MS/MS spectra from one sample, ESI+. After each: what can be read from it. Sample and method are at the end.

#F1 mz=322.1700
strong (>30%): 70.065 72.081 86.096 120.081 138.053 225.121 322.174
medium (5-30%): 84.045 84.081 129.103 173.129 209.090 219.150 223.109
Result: Fragments with one fitting formula: 120.081 C8H10N+, 86.096 C5H12N+, 84.081 C5H10N+, 84.045 C4H6NO+, 72.081 C4H10N+, 70.065 C4H8N+. Commonly read as 120.081 (phenylalanine immonium), 86.096 (leucine or isoleucine immonium), 84.081 (lysine or pipecolate immonium), though other structures fit. No confident formula. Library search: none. Retention time: 0.7 min.

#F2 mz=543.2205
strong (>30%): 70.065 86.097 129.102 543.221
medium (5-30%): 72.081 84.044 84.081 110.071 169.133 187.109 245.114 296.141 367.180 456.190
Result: Tentative composition C20H36N6NaO8S+. This ion alone may not settle the call. Estimated probability 0.59. Retention time: 1.0 min.
Peak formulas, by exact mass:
- 70.065 C4H8N+
- 72.081 C4H10N+
- 84.044 C4H6NO+
- 84.081 C5H10N+
- 86.097 C5H12N+
- 110.071 C5H8N3+
- 169.133 C9H17N2O+
- 543.221 C20H36N6NaO8S+ precursor

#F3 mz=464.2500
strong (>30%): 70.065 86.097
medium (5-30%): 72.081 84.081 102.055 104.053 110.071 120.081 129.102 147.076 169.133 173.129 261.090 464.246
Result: Tentative composition C22H34N5O6+. This ion alone may not settle the call. Estimated probability 0.67. Retention time: 1.4 min.
Peak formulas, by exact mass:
- 70.065 C4H8N+
- 72.081 C4H10N+
- 84.081 C5H10N+
- 86.097 C5H12N+
- 102.055 C4H8NO2+
- 110.071 C5H8N3+
- 120.081 C8H10N+
- 147.076 C5H11N2O3+
- 169.133 C9H17N2O+
- 173.129 C8H17N2O2+
- 464.246 C22H34N5O6+ precursor

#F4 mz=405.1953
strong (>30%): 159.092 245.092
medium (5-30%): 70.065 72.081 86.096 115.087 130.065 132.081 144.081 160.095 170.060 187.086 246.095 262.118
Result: [M+H]+ of C20H28N4O3S; a weak lead is CNC(=O)C(Cc1c[nH]c2ccccc12)NC(=O)C(CC(C)C)NC(=O)CS or something close to it. Estimated probability 0.50. Retention time: 1.4 min.
Peak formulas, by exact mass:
- 70.065 C4H8N+
- 72.081 C4H10N+
- 86.096 C5H12N+
- 115.087 C5H11N2O+
- 130.065 C9H8N+
- 132.081 C9H10N+
- 144.081 C10H10N+
- 159.092 C10H11N2+
- 187.086 C11H11N2O+
- 245.092 C13H13N2O3+ loss of C7H16N2S
- 262.118 C13H16N3O3+ loss of C7H13NS
Possible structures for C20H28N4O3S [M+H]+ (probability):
- 0.40 CNC(=O)C(Cc1c[nH]c2ccccc12)NC(=O)C(CC(C)C)NC(=O)CS
- 0.60 something else

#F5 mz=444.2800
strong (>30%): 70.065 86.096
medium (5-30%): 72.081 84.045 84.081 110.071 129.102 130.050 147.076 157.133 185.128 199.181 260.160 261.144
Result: Fragments with one fitting formula: 157.133 C8H17N2O+, 147.076 C5H11N2O3+, 130.050 C5H8NO3+, 110.071 C5H8N3+, 86.096 C5H12N+, 84.081 C5H10N+, 84.045 C4H6NO+, 72.081 C4H10N+, 70.065 C4H8N+. Commonly read as 86.096 (leucine or isoleucine immonium), 84.081 (lysine or pipecolate immonium), 70.065 (proline immonium), though other structures fit. No confident formula. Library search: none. Retention time: 2.2 min.

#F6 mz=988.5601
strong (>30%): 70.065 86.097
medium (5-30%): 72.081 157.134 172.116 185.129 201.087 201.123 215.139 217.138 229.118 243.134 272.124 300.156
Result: Fragments with one fitting formula: 157.134 C8H17N2O+, 86.097 C5H12N+, 72.081 C4H10N+, 70.065 C4H8N+. Commonly read as 86.097 (leucine or isoleucine immonium), 70.065 (proline immonium), though other structures fit. No confident formula. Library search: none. Retention time: 3.6 min.

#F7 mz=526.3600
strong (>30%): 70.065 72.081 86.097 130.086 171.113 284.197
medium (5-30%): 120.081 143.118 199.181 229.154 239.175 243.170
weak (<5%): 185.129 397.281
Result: Likely formula C26H47N5O6 ([M+H]+, ion C26H48N5O6+). Estimated probability 0.73. Retention time: 3.6 min.
Peak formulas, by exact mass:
- 70.065 C4H8N+
- 72.081 C4H10N+
- 86.097 C5H12N+
- 120.081 C8H10N+
- 130.086 C6H12NO2+
- 143.118 C7H15N2O+
- 171.113 C8H15N2O2+
- 185.129 C9H17N2O2+
- 199.181 C11H23N2O+
- 229.154 C11H21N2O3+
- 239.175 C13H23N2O2+
- 243.170 C12H23N2O3+
- 284.197 C14H26N3O3+
- 397.281 C20H37N4O4+ loss of C6H11NO2

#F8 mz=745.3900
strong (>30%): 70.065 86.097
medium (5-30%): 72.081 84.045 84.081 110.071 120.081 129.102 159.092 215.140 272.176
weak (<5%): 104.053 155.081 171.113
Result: Fragments with one fitting formula: 159.092 C10H11N2+, 120.081 C8H10N+, 110.071 C5H8N3+, 86.097 C5H12N+, 84.081 C5H10N+, 84.045 C4H6NO+, 72.081 C4H10N+, 70.065 C4H8N+. Commonly read as 159.092 (tryptophan immonium), 120.081 (phenylalanine immonium), 86.097 (leucine or isoleucine immonium), though other structures fit. Ranked ion formulas (unconfirmed): C39H57N2O12+ (score 0.12, explains 84%). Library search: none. Retention time: 3.7 min.

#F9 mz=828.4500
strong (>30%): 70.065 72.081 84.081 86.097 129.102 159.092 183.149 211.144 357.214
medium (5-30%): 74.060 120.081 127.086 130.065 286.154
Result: Fragments with one fitting formula: 159.092 C10H11N2+, 130.065 C9H8N+, 127.086 C6H11N2O+, 120.081 C8H10N+, 86.097 C5H12N+, 84.081 C5H10N+, 74.060 C3H8NO+, 72.081 C4H10N+, 70.065 C4H8N+. Commonly read as 159.092 (tryptophan immonium), 130.065 (indole methylene), 120.081 (phenylalanine immonium), though other structures fit. No confident formula. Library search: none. Retention time: 3.9 min.

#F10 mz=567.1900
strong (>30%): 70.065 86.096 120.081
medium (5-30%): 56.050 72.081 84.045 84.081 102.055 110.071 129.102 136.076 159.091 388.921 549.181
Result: Fragments with one fitting formula: 159.091 C10H11N2+, 136.076 C8H10NO+, 120.081 C8H10N+, 110.071 C5H8N3+, 102.055 C4H8NO2+, 86.096 C5H12N+, 84.081 C5H10N+, 84.045 C4H6NO+, 72.081 C4H10N+, 70.065 C4H8N+, 56.050 C3H6N+. Commonly read as 120.081 (phenylalanine immonium), 110.071 (histidine immonium), 86.096 (leucine or isoleucine immonium), though other structures fit. Ranked ion formulas (unconfirmed): C28H31N4O7S+ (score 0.18, explains 85%); C19H31N6O14+ (score 0.10, explains 85%). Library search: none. Retention time: 3.9 min.

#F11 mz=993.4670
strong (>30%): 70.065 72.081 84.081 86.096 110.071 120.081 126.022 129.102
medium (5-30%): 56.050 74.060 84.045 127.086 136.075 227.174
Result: Likely formula C50H66N8O12 ([M+Na]+, ion C50H66N8NaO12+). This ion alone may not settle the call. Estimated probability 0.77. Retention time: 3.9 min.
Peak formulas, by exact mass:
- 56.050 C3H6N+
- 70.065 C4H8N+
- 72.081 C4H10N+
- 74.060 C3H8NO+
- 84.045 C4H6NO+
- 84.081 C5H10N+
- 86.096 C5H12N+
- 110.071 C5H8N3+
- 120.081 C8H10N+
- 127.086 C6H11N2O+
- 136.075 C8H10NO+

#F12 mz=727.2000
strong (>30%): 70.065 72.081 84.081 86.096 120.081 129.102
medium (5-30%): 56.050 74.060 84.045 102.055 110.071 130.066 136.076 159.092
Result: Fragments with one fitting formula: 159.092 C10H11N2+, 136.076 C8H10NO+, 130.066 C9H8N+, 120.081 C8H10N+, 110.071 C5H8N3+, 102.055 C4H8NO2+, 86.096 C5H12N+, 84.081 C5H10N+, 84.045 C4H6NO+, 74.060 C3H8NO+, 72.081 C4H10N+, 70.065 C4H8N+, 56.050 C3H6N+. Commonly read as 120.081 (phenylalanine immonium), 110.071 (histidine immonium), 86.096 (leucine or isoleucine immonium), though other structures fit. Ranked ion formulas (unconfirmed): C22H39N4O23+ (score 0.28, explains 97%). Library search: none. Retention time: 3.9 min.

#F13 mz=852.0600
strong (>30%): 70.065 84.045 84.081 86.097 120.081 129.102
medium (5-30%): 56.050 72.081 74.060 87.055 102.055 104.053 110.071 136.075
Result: Fragments with one fitting formula: 136.075 C8H10NO+, 120.081 C8H10N+, 110.071 C5H8N3+, 102.055 C4H8NO2+, 87.055 C3H7N2O+, 86.097 C5H12N+, 84.081 C5H10N+, 84.045 C4H6NO+, 74.060 C3H8NO+, 72.081 C4H10N+, 70.065 C4H8N+, 56.050 C3H6N+. Commonly read as 120.081 (phenylalanine immonium), 86.097 (leucine or isoleucine immonium), 84.081 (lysine or pipecolate immonium), though other structures fit. No confident formula. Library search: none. Retention time: 4.2 min.

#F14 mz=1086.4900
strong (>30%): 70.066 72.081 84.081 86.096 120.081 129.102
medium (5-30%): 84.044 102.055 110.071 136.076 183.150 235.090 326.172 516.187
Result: Fragments with one fitting formula: 136.076 C8H10NO+, 120.081 C8H10N+, 110.071 C5H8N3+, 102.055 C4H8NO2+, 86.096 C5H12N+, 84.081 C5H10N+, 84.044 C4H6NO+, 72.081 C4H10N+, 70.066 C4H8N+. Commonly read as 136.076 (tyrosine immonium), 120.081 (phenylalanine immonium), 86.096 (leucine or isoleucine immonium), though other structures fit. No confident formula. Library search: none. Retention time: 4.4 min.

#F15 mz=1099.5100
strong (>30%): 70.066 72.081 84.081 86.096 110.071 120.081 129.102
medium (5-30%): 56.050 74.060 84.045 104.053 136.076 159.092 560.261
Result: Fragments with one fitting formula: 159.092 C10H11N2+, 136.076 C8H10NO+, 120.081 C8H10N+, 110.071 C5H8N3+, 86.096 C5H12N+, 84.081 C5H10N+, 84.045 C4H6NO+, 74.060 C3H8NO+, 72.081 C4H10N+, 70.066 C4H8N+, 56.050 C3H6N+. Commonly read as 159.092 (tryptophan immonium), 136.076 (tyrosine immonium), 120.081 (phenylalanine immonium), though other structures fit. No confident formula. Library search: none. Retention time: 4.5 min.

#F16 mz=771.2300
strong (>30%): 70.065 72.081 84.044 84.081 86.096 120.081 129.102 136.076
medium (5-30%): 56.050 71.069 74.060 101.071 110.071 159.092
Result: Fragments with one fitting formula: 159.092 C10H11N2+, 136.076 C8H10NO+, 120.081 C8H10N+, 110.071 C5H8N3+, 101.071 C4H9N2O+, 86.096 C5H12N+, 84.081 C5H10N+, 84.044 C4H6NO+, 74.060 C3H8NO+, 72.081 C4H10N+, 70.065 C4H8N+, 56.050 C3H6N+. Commonly read as 136.076 (tyrosine immonium), 120.081 (phenylalanine immonium), 110.071 (histidine immonium), though other structures fit. No confident formula. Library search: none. Retention time: 5.0 min.

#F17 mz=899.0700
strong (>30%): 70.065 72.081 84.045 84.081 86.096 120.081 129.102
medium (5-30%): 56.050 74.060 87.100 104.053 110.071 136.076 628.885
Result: Fragments with one fitting formula: 136.076 C8H10NO+, 120.081 C8H10N+, 110.071 C5H8N3+, 86.096 C5H12N+, 84.081 C5H10N+, 84.045 C4H6NO+, 74.060 C3H8NO+, 72.081 C4H10N+, 70.065 C4H8N+, 56.050 C3H6N+. Commonly read as 136.076 (tyrosine immonium), 120.081 (phenylalanine immonium), 86.096 (leucine or isoleucine immonium), though other structures fit. No confident formula. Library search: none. Retention time: 5.4 min.

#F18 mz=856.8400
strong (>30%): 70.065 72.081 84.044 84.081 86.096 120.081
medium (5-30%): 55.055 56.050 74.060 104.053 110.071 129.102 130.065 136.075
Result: Fragments with one fitting formula: 136.075 C8H10NO+, 130.065 C9H8N+, 120.081 C8H10N+, 110.071 C5H8N3+, 86.096 C5H12N+, 84.081 C5H10N+, 84.044 C4H6NO+, 74.060 C3H8NO+, 72.081 C4H10N+, 70.065 C4H8N+, 56.050 C3H6N+, 55.055 C4H7+. Commonly read as 136.075 (tyrosine immonium), 120.081 (phenylalanine immonium), 110.071 (histidine immonium), though other structures fit. No confident formula. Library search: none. Retention time: 5.6 min.

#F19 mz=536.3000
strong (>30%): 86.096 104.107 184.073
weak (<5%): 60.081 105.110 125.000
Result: Tentative composition C24H50KNO7P+. The selected precursor is its M+2 isotope peak. Estimated probability 0.59. Retention time: 6.4 min.

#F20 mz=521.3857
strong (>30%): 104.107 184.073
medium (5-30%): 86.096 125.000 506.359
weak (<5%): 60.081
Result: Fragments with one fitting formula: 104.107 C5H14NO+, 86.096 C5H12N+. Commonly read as 104.107 (choline), though other structures fit. No confident formula. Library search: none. Retention time: 7.7 min.

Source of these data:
Species: Mus musculus
Mass spectrometer: Q Exactive
Material: duodenum
Method: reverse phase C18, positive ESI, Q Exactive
Extract: methanol-water (1:1)
Title: ABX 3D Mouse Plates 1-16
Keywords: 3DMouse
Accession: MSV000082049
